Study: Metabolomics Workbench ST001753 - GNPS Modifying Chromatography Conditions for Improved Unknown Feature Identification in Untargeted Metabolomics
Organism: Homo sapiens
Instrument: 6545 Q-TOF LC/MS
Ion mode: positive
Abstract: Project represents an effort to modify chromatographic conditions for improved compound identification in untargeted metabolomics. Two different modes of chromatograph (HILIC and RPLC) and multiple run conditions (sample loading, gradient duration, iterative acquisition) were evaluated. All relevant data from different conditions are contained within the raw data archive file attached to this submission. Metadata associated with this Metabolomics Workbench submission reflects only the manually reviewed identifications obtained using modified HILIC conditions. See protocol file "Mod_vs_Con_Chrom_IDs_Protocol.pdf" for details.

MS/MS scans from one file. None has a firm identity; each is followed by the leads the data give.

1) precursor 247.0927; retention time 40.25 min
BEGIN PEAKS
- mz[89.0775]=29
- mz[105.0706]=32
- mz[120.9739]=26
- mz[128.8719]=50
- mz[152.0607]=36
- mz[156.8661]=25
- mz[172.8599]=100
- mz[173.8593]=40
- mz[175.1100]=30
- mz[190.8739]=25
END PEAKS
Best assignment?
By mass alone: 105.0706 C8H9+. No formula scored well. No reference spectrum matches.

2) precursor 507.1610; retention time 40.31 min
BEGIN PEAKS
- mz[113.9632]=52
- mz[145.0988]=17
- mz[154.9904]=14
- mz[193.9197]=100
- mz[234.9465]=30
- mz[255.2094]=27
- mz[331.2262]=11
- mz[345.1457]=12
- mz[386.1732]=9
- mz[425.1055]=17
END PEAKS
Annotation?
Tentative formulas, best first: C24H31N2O6S2+ (score 0.09, explains 91%). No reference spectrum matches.

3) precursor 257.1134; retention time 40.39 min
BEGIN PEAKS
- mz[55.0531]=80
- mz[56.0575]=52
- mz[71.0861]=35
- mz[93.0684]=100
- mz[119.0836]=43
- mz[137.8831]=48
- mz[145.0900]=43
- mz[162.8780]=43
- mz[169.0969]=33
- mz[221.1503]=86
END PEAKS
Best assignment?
By mass alone: 71.0861 C5H11+, 55.0531 C4H7+. No formula scored well. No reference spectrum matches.

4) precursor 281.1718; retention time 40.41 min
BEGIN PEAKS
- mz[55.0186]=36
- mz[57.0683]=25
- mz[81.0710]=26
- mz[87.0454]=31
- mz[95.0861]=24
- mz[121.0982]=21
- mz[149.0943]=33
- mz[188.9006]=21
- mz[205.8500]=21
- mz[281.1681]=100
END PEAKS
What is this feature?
By mass alone: 95.0861 C7H11+, 55.0186 C3H3O+. No formula scored well. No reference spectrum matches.

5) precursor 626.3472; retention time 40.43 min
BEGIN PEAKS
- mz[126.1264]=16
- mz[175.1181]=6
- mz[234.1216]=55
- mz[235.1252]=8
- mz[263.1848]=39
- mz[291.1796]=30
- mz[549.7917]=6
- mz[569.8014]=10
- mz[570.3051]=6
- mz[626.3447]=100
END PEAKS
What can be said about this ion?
By mass alone: 126.1264 C8H16N+. No formula scored well. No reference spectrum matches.

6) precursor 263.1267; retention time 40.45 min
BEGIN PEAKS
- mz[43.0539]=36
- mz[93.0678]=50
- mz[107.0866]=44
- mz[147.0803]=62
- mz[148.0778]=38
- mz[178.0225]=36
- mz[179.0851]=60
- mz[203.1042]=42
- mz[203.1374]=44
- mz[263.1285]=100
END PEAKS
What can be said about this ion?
Mass differences fit C2H4O2 to 203.1042. By mass alone: 43.0539 C3H7+. No formula scored well. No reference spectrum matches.

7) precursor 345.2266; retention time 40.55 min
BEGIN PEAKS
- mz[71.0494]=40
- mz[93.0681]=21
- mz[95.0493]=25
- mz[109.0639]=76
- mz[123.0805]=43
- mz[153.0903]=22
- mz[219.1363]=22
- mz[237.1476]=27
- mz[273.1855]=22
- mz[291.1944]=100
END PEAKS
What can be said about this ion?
Mass differences fit 3 H2O to 291.1944. Fragment formulas: 291.1944 C18H27O3+, 153.0903 C9H13O2+, 123.0805 C8H11O+, 109.0639 C7H9O+, 95.0493 C6H7O+, 71.0494 C4H7O+. Ion formula probably C18H33O6+.
Structure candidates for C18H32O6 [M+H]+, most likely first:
  FA 18:2+4O, CCC(O)C1CC(O)C(C=CC(O)CCCCCCCC(=O)O)O1: 7%
  delta14-10-PhytoF, CCC(O)C=CC1OC(C(O)CCCCCCCC(=O)O)CC1O: 7%
  delta14-9-PhytoF, CCC(O)C=CC(O)C1CC(O)C(CCCCCCCC(=O)O)O1: 6%
  something else: 80%

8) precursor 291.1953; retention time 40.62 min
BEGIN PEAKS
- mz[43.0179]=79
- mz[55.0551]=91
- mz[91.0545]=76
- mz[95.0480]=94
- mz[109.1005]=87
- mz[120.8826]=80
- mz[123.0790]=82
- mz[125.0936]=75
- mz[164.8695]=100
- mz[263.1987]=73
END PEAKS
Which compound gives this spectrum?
Mass differences fit CO to 263.1987. Main product ions: 95.0480 C6H7O+, 55.0551 C4H7+. The ion is C18H27O3+.

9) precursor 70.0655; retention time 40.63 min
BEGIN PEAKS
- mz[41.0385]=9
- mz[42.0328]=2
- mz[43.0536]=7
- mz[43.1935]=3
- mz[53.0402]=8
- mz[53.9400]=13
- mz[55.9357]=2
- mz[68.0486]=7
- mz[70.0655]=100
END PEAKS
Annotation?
Mass differences fit HCN to 43.0536. Main product ions: 43.0536 C3H7+, 42.0328 C2H4N+, 41.0385 C3H5+. Likely formula C4H7N ([M+H]+, ion C4H8N+).

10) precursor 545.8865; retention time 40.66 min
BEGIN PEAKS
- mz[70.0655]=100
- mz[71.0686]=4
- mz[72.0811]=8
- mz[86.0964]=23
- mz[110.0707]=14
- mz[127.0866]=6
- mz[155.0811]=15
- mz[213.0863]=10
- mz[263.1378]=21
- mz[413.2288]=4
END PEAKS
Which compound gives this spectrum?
By mass alone: 86.0964 C5H12N+, 72.0811 C4H10N+, 70.0655 C4H8N+. Commonly read as 86.0964 (leucine or isoleucine immonium), 70.0655 (proline immonium), though other structures fit. No formula scored well. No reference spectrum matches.

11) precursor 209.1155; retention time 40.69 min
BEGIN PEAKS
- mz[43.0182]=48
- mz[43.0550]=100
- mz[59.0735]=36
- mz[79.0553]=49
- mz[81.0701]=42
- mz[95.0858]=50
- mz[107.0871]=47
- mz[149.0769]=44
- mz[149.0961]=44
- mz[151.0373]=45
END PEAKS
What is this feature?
Ion formula probably C12H17O3+. This spectrum alone may not be enough to confirm it.

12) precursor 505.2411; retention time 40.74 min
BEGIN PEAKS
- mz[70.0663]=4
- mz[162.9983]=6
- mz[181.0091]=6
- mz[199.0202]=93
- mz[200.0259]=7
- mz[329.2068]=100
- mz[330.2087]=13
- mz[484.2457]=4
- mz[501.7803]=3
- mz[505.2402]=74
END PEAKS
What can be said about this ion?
Mass differences fit C6H8O6 to 329.2068. Fragment formulas: 329.2068 C19H30NaO3+, 199.0202 C6H8NaO6+. Likely formula C25H38O9 ([M+Na]+, ion C25H38NaO9+).
Structure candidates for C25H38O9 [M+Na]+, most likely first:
  11-beta-hydroxyandrosterone-3-glucuronide, CC12CC(O)C3C(CCC4CC(OC5OC(C(=O)O)C(O)C(O)C5O)CCC43C)C1CCC2=O: 16%
  something else: 84%

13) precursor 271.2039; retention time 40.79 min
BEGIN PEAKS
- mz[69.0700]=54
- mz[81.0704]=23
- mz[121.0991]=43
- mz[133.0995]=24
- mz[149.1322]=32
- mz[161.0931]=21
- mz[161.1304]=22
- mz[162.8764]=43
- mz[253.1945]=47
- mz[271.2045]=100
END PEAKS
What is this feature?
Ion formula probably C19H27O+. This spectrum alone may not be enough to confirm it.

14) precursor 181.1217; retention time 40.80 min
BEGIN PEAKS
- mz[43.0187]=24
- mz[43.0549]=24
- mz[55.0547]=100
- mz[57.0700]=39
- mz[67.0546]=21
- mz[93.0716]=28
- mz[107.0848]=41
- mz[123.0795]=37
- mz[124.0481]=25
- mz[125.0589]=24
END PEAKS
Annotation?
Mass differences fit C4H8 to 125.0589. Fragments: 107.0848 C8H11+, 55.0547 C4H7+. Likely formula C11H16O2 ([M+H]+, ion C11H17O2+).

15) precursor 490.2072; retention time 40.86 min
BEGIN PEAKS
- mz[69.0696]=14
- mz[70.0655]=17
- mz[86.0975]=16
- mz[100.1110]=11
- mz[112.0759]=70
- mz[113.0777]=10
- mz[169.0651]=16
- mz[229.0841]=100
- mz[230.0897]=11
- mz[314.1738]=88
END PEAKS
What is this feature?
Mass differences fit C6H8O6 to 314.1738. Main product ions: 314.1738 C19H24NO3+, 229.0841 C14H13O3+. Likely formula C25H31NO9 ([M+H]+, ion C25H32NO9+).
Structure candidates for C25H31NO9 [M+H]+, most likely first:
  COc1cc(C=CC=CC=CC(=O)N2CCCCC2)ccc1OC1OC(C(=O)O)C(O)C(O)C1O (in silico): 15%
  something else: 85%
